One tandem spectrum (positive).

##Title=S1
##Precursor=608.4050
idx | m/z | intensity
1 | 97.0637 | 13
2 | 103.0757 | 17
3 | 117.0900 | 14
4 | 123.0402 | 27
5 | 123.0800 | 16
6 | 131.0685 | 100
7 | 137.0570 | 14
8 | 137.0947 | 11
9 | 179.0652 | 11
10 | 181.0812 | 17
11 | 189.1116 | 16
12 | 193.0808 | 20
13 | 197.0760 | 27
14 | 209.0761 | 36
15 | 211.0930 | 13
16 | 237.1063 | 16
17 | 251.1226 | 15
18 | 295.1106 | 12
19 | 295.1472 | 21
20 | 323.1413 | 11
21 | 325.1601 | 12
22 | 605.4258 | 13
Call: Fragments with one fitting formula: 123.0800 C8H11O+, 103.0757 C5H11O2+. Formula: undetermined. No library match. Elutes at 513 s.

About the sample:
Species: Homo sapiens
MS platform: maXis
Run details: method: C18 RP-UHPLC, positive ESI, Bruker maXis Impact HD; extract: 90% ethanol, resuspended in 50% methanol; material: feces (swab extract)
Dataset: feeding study
Keywords: human, fecal, swab wash test
